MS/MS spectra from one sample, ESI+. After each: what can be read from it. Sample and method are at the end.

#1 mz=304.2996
++++ (> 60 %):
304.300 [C21H38N+ (precursor)]
+++ (25–60 %):
91.054 [C7H7+] 212.237 [C14H30N+ (C7H8 lost)]
Annotation: [M]+ of C21H38N: Benzododecinium, CCCCCCCCCCCC[N+](C)(C)Cc1ccccc1, or an isomer much like it. Class: Benzene and substituted derivatives. Elutes at 609 s.
Candidates for C21H38N [M]+, with the chance of each: Benzododecinium, CCCCCCCCCCCC[N+](C)(C)Cc1ccccc1: 97%; not listed: 3%

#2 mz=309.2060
++++ (> 60 %):
85.029 [C4H5O2+] 115.039 [C5H7O3+] 221.117 [C13H17O3+ (C5H12O lost)]
+++ (25–60 %):
133.065 [C9H9O+] 175.112 [C12H15O+]
++ (5–25 %):
87.044 [C4H7O2+] 133.101 [C10H13+] 161.096 [C11H13O+] 165.055 [C9H9O3+] 193.122 [C12H17O2+] 203.107 253.143 [C14H21O4+ (C4H8 lost)] 291.138 309.207 [C18H29O4+ (precursor)]
+ (≤ 5 %):
83.086 [C6H11+] 119.086 121.101 123.080 137.060 [C8H9O2+] 137.096 147.117 179.107 [C11H15O2+] 249.185 277.180 [C17H25O3+ (CH4O lost)]
Annotation: C18H29O4+; most likely C18H28O4 as [M+H]+. No structure assigned. Elutes at 618 s.

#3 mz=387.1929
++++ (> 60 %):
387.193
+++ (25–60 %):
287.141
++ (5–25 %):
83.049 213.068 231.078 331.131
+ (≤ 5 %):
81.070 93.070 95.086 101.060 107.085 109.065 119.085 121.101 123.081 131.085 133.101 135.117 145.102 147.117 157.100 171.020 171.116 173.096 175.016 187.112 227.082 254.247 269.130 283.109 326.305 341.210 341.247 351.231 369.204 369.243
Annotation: Ion formula probably C21H27N2O5+. A better scan would help confirm this. Elutes at 602 s.

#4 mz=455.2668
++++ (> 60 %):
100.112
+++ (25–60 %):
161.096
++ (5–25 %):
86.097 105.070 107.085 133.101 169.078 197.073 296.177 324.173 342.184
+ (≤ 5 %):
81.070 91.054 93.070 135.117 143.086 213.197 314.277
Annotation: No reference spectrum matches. No confident formula. Low-mass fragments fit 133.101 C10H13+, 107.085 C8H11+, 105.070 C8H9+, 100.112 C6H14N+, 86.097 C5H12N+. Elutes at 614 s.

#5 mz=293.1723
++++ (> 60 %):
293.173 [C15H26NaO4+ (precursor)]
+++ (25–60 %):
275.201
++ (5–25 %):
81.070 [C6H9+] 93.070 [C7H9+] 95.086 [C7H11+] 97.065 [C6H9O+] 101.060 [C5H9O2+] 105.070 [C8H9+] 107.085 [C8H11+] 109.065 [C7H9O+] 109.101 [C8H13+] 119.085 [C9H11+] 121.101 [C9H13+] 123.081 [C8H11O+] 133.065 [C9H9O+] 133.101 [C10H13+] 135.117 [C10H15+] 145.102 [C11H13+] 149.096 [C10H13O+] 149.133 [C11H17+] 157.101 [C12H13+] 159.117 [C12H15+] 161.133 [C12H17+] 163.112 [C11H15O+] 173.096 175.148 [C13H19+] 187.112 [C13H15O+] 187.148 [C14H19+] 191.143 [C13H19O+] 217.160 [C15H21O+ (H5NaO3 lost)] 219.138 [C14H19O2+ (CH7NaO2 lost)] 229.123 229.159 247.170 247.206 275.165
Annotation: C15H26NaO4+; most likely C15H26O4 as [M+Na]+. No structure assigned. A better scan would help confirm this. Elutes at 601 s.

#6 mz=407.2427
++++ (> 60 %):
357.206 [C22H29O4+ (CH6O2 lost)]
+++ (25–60 %):
287.128 301.180 [C19H25O3+] 329.213
++ (5–25 %):
81.070 [C6H9+] 83.049 [C5H7O+] 91.054 [C7H7+] 93.070 [C7H9+] 95.086 [C7H11+] 97.065 [C6H9O+] 105.070 [C8H9+] 107.086 [C8H11+] 109.065 [C7H9O+] 109.101 [C8H13+] 119.086 [C9H11+] 121.101 [C9H13+] 123.080 [C8H11O+] 131.086 [C10H11+] 133.066 [C9H9O+] 135.080 [C9H11O+] 137.097 [C9H13O+] 145.101 [C11H13+] 147.116 [C11H15+] 159.080 [C11H11O+] 161.096 [C11H13O+] 169.101 [C13H13+] 183.116 [C14H15+] 207.119 213.128 [C15H17O+] 231.101 [C14H15O3+] 241.122 259.133 [C16H19O3+] 311.202 339.195 [C22H27O3+ (CH8O3 lost)] 375.216 [C22H31O5+ (CH4O lost)] 389.023
Annotation: C23H35O6+; most likely C23H34O6 as [M+H]+. No structure assigned. Elutes at 598 s.

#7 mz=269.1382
++++ (> 60 %):
213.111 [C11H17O4+ (C3H4O lost)] 237.091 251.201
+++ (25–60 %):
81.070 [C6H9+] 95.086 [C7H11+] 107.085 [C8H11+] 109.101 [C8H13+] 121.101 [C9H13+] 123.117 [C9H15+] 133.101 [C10H13+] 135.117 [C10H15+] 147.117 [C11H15+] 181.086 [C10H13O3+ (C4H8O2 lost)] 209.117 [C12H17O3+ (C2H4O2 lost)] 215.180
++ (5–25 %):
79.054 [C6H7+] 83.086 [C6H11+] 85.065 [C5H9O+] 93.070 [C7H9+] 97.065 [C6H9O+] 105.070 [C8H9+] 109.065 [C7H9O+] 111.081 [C7H11O+] 119.085 [C9H11+] 125.023 [C6H5O3+] 125.097 [C8H13O+] 131.086 [C10H11+] 149.096 [C10H13O+] 149.133 [C11H17+] 153.091 [C9H13O2+] 173.133 [C13H17+ (CH4O5 lost)] 209.060 223.148 228.269 233.190 237.112 [C13H17O4+ (CH4O lost)]
Annotation: C14H21O5+; most likely C14H20O5 as [M+H]+. No structure assigned. Elutes at 608 s.

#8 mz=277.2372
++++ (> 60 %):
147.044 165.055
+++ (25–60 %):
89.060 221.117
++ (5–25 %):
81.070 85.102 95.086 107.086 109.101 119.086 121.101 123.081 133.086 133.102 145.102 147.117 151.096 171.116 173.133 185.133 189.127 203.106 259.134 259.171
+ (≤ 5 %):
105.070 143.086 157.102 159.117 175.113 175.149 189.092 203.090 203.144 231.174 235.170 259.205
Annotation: Ion formula C15H33O4+; adduct and structure open. Some main peaks are unassigned, so the spectrum may be mixed. Elutes at 604 s.

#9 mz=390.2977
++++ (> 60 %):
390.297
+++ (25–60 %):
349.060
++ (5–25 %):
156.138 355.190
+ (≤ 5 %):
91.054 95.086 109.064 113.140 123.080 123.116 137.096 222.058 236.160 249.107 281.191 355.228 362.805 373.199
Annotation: Ion formula C22H41NNaO3+; adduct and structure open. Another ion of the same compound would help confirm this. Elutes at 615 s.

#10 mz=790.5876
++++ (> 60 %):
117.091 [C6H13O2+]
+++ (25–60 %):
175.133 [C9H19O3+]
++ (5–25 %):
99.081 [C6H11O+] 101.096 [C6H13O+] 115.076 [C6H11O2+] 233.174 [C12H25O4+]
+ (≤ 5 %):
87.044 97.065 101.964 103.999 157.123 [C9H17O2+] 291.218 316.230 447.337 678.087 720.828 763.961
Annotation: [M+NH4]+ of C39H80O14, probably CC(O)COC(C)COC(C)COC(C)COC(C)COC(C)COC(C)COC(C)COC(C)COC(C)COC(C)COC(C)COC(C)CO. Class: Organooxygen compounds. Elutes at 609 s.
Candidates for C39H80O14 [M+NH4]+, with the chance of each: CC(O)COC(C)COC(C)COC(C)COC(C)COC(C)COC(C)COC(C)COC(C)COC(C)COC(C)COC(C)COC(C)CO: 76%; not listed: 24%

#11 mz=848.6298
++++ (> 60 %):
117.091 [C6H13O2+]
+++ (25–60 %):
175.133 [C9H19O3+]
++ (5–25 %):
99.080 [C6H11O+] 101.096 [C6H13O+] 115.076 [C6H11O2+] 233.174 [C12H25O4+]
+ (≤ 5 %):
87.044 [C4H7O2+] 157.123 306.194 339.036 372.447 649.824 655.714 700.739
Annotation: [M+NH4]+ of C42H86O15, probably CC(O)COC(C)COC(C)COC(C)COC(C)COC(C)COC(C)COC(C)COC(C)COC(C)COC(C)COC(C)COC(C)COC(C)CO. Class: Organooxygen compounds. Elutes at 621 s.
Candidates for C42H86O15 [M+NH4]+, with the chance of each: CC(O)COC(C)COC(C)COC(C)COC(C)COC(C)COC(C)COC(C)COC(C)COC(C)COC(C)COC(C)COC(C)COC(C)CO: 78%; not listed: 22%

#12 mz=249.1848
++++ (> 60 %):
193.122 [C12H17O2+ (piece *c1cc(C(C)=O)cc(C(C)(C)C)c1O)] 249.185 [C16H25O2+ (precursor)]
++ (5–25 %):
137.060 [C8H9O2+]
Annotation: [M+H]+ of C16H24O2, probably 3',5'-Bis(tert-butyl)-4'-hydroxyacetophenone, CC(=O)c1cc(C(C)(C)C)c(O)c(C(C)(C)C)c1. Elutes at 620 s.
Candidates for C16H24O2 [M+H]+, with the chance of each: 3',5'-Bis(tert-butyl)-4'-hydroxyacetophenone, CC(=O)c1cc(C(C)(C)C)c(O)c(C(C)(C)C)c1: 86%; 1-(3,5-dibutyl-4-hydroxyphenyl)ethanone, CCCCc1cc(C(C)=O)cc(CCCC)c1O: 4%; not listed: 10%

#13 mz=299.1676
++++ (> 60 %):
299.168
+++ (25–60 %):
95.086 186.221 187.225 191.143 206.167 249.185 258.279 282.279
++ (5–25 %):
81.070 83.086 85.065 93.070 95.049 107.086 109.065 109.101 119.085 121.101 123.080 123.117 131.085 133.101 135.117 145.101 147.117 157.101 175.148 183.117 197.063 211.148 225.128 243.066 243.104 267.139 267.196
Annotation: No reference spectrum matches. No confident formula. Low-mass fragments fit 147.117 C11H15+, 135.117 C10H15+, 133.101 C10H13+, 123.117 C9H15+, 123.080 C8H11O+, 121.101 C9H13+, 119.085 C9H11+, 109.101 C8H13+, 109.065 C7H9O+, 107.086 C8H11+, 95.086 C7H11+, 95.049 C6H7O+, 93.070 C7H9+, 85.065 C5H9O+, 83.086 C6H11+, 81.070 C6H9+. Elutes at 609 s.

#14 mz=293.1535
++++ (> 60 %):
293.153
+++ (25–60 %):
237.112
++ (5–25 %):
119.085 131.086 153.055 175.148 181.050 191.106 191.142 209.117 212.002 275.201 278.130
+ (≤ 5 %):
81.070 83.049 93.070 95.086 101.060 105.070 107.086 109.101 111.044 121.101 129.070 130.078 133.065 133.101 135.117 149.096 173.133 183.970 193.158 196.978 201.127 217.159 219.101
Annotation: Ion formula C20H21O2+; adduct and structure open. Another ion of the same compound would help confirm this. Elutes at 611 s.

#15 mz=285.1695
++++ (> 60 %):
183.117 [C14H15+]
+++ (25–60 %):
95.086 [C7H11+] 169.086 [C9H13O3+] 252.986
++ (5–25 %):
81.070 [C6H9+] 83.086 [C6H11+] 85.065 [C5H9O+] 93.070 [C7H9+] 97.065 [C6H9O+] 107.086 [C8H11+] 109.065 [C7H9O+] 109.101 [C8H13+] 111.080 [C7H11O+] 119.085 [C9H11+] 121.101 [C9H13+] 123.081 [C8H11O+] 123.117 [C9H15+] 133.101 [C10H13+] 141.091 [C8H13O2+] 145.101 [C11H13+] 147.116 [C11H15+] 149.060 [C9H9O2+] 150.063 157.102 [C12H13+] 159.117 [C12H15+] 161.133 [C12H17+] 167.107 [C10H15O2+] 171.117 [C13H15+] 179.143 [C12H19O+] 189.164 [C14H21+ (CH4O5 lost)] 197.133 211.133 [C12H19O3+ (C3H6O2 lost)] 225.129 227.107 249.185 267.161
Annotation: C15H25O5+; most likely C15H24O5 as [M+H]+. No structure assigned. Elutes at 601 s.

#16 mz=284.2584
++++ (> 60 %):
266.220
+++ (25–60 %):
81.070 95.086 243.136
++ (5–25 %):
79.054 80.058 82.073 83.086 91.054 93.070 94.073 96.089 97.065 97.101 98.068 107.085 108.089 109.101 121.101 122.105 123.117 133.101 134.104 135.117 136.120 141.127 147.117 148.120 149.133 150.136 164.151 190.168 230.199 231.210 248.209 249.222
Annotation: Ion formula probably C17H34NO2+. Elutes at 619 s.

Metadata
Source given for the study: environmental samples
MS platform: Q Exactive
Sample: material: dissolved organic matter from seawater (PPL extract); latitude and longitude as deposited: 18.50 N, 108.50 W; setting: AMZ; method: C18 reverse phase, Q Exactive, positive ESI; extract: solid phase extraction (PPL), methanol
Project: Lab ETNP 2017 and 2018
Accession: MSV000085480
